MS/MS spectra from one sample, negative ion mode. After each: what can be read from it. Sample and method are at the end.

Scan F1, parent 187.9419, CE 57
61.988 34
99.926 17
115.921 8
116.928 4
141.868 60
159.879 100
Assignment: Likely inorganic or metal-containing ion. The spectrum may be mixed. RT = 3.7 min

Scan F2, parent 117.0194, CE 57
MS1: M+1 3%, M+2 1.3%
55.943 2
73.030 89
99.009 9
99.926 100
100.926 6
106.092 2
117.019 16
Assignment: Likely Succinic acid, O=C(O)CCC(=O)O (C4H6O4, [M-H]-). RT = 3.3 min

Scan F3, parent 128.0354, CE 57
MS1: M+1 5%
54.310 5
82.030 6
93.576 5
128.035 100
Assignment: Ion formula C5H6NO3-; adduct and structure open. A better scan would help confirm this. RT = 3.7 min

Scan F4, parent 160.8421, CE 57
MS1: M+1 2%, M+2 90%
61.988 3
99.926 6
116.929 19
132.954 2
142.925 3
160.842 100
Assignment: Likely inorganic or metal-containing ion. A better scan would help confirm this. RT = 3.6 min

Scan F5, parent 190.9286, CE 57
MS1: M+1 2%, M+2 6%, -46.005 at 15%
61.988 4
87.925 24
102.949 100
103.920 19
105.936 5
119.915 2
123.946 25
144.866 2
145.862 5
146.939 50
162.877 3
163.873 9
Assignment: Likely inorganic or metal-containing ion. RT = 3.7 min

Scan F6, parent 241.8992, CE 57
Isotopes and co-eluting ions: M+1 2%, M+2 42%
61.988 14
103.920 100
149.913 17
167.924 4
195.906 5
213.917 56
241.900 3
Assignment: Likely inorganic or metal-containing ion. RT = 3.6 min

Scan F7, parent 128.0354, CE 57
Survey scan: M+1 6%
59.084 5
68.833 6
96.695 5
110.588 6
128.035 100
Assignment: Ion formula probably C5H6NO3-. A better scan would help confirm this. RT = 3.5 min

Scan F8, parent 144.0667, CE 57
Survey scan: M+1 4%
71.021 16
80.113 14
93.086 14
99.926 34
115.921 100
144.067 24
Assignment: Ion formula probably C6H10NO3-. A better scan would help confirm this. Some main peaks are unassigned, so the spectrum may be mixed. RT = 3.3 min

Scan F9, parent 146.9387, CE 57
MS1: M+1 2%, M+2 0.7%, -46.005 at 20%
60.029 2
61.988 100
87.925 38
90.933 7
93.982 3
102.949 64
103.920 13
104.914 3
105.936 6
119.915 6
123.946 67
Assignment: Likely inorganic or metal-containing ion. RT = 3.5 min

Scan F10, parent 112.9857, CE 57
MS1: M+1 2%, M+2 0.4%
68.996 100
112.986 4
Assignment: [M-H]- of C2HF3O2; best candidate, uncertain: Trifluoroacetic acid, O=C(O)C(F)(F)F. Likely class: Carboxylic acids and derivatives. A better scan would help confirm this. RT = 3.5 min.
Annotated peaks: 112.986: C2F3O2- (precursor) | 68.996: CF3- loss of CO2
Chance of each structure for C2HF3O2 [M-H]-: Trifluoroacetic acid, O=C(O)C(F)(F)F 0.65 | 2,2-difluoro-2-hydroxyacetyl fluoride, O=C(F)C(O)(F)F 0.03 | other 0.32

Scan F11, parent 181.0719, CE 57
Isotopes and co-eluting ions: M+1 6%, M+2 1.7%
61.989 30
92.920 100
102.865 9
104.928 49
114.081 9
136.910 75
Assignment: Ion formula probably C6H13O6-. Some main peaks are unassigned, so the spectrum may be mixed. RT = 3.4 min

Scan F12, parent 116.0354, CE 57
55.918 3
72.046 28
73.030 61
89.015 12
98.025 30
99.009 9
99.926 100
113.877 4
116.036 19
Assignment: Ion formula C4H6NO3-; adduct and structure open. The spectrum may be mixed. RT = 3.4 min.
Annotated peaks: 116.036: C4H6NO3- (precursor) | 99.009: C4H3O3- loss of NH3 | 98.025: C4H4NO2- loss of H2O | 73.030: C3H5O2- loss of HNCO | 72.046: C3H6NO- loss of CO2

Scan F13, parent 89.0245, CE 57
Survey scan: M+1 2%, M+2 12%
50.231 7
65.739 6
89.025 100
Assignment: Ion formula C3H5O3-; adduct and structure open. A better scan would help confirm this. RT = 3.7 min

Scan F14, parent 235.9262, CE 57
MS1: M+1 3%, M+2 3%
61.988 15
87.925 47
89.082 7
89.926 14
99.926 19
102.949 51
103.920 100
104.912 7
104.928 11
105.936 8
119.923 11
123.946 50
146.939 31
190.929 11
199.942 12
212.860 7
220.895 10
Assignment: Likely inorganic or metal-containing ion. RT = 3.7 min

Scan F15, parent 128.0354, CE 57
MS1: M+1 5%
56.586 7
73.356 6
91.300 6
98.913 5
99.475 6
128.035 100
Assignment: Ion formula probably C5H6NO3-. A better scan would help confirm this. RT = 3.6 min

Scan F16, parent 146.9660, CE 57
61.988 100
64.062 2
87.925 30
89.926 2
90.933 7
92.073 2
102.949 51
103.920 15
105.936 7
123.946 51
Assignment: Likely inorganic or metal-containing ion. The spectrum may be mixed. RT = 3.6 min

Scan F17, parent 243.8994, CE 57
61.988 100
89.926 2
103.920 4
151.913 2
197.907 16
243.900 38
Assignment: Likely inorganic or metal-containing ion. A better scan would help confirm this. RT = 3.5 min

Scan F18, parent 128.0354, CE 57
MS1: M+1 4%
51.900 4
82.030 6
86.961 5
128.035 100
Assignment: Ion formula C5H6NO3-; adduct and structure open. RT = 3.5 min

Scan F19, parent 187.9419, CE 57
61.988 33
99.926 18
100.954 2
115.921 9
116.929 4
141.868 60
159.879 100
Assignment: Likely inorganic or metal-containing ion. The spectrum may be mixed. RT = 3.3 min

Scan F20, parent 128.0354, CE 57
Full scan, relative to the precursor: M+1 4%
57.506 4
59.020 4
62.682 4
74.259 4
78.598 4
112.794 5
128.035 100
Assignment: Ion formula probably C5H6NO3-. A better scan would help confirm this. RT = 3.4 min

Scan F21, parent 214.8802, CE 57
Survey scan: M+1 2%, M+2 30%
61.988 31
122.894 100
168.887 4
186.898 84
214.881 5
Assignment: Likely inorganic or metal-containing ion. RT = 3.4 min

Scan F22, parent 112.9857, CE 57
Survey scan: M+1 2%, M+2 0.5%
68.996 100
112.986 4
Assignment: [M-H]- of C2HF3O2; best candidate, uncertain: Trifluoroacetic acid, O=C(O)C(F)(F)F. Likely class: Carboxylic acids and derivatives. A better scan would help confirm this. RT = 3.3 min.
Annotated peaks: 112.986: C2F3O2- (precursor) | 68.996: CF3- loss of CO2
Chance of each structure for C2HF3O2 [M-H]-: Trifluoroacetic acid, O=C(O)C(F)(F)F 0.65 | 2,2-difluoro-2-hydroxyacetyl fluoride, O=C(F)C(O)(F)F 0.03 | other 0.32

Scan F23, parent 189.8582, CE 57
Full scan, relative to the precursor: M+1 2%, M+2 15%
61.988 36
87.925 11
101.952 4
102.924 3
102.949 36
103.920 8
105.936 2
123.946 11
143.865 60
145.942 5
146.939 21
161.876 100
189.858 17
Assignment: Likely inorganic or metal-containing ion. RT = 3.6 min

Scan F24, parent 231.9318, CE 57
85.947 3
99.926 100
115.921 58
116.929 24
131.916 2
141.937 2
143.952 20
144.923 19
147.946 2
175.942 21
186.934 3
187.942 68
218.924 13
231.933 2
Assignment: Likely inorganic or metal-containing ion. RT = 3.3 min

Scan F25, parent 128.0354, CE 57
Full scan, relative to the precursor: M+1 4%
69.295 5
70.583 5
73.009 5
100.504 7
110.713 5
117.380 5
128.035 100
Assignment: Ion formula probably C5H6NO3-. A better scan would help confirm this. RT = 3.3 min

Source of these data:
Source given for the study: Eggerthella lenta
Mass spectrometer: Thermo Q Exactive HF hybrid Orbitrap
Sample: time: 56; time point: TP4; material: Bacterial culture supernatant; sample: R_2243_TP4i_1; arg group: R; chromatography: HILIC; ACQUITY UPLC BEH Amide (150 x 2.1mm,1.7um)
Title: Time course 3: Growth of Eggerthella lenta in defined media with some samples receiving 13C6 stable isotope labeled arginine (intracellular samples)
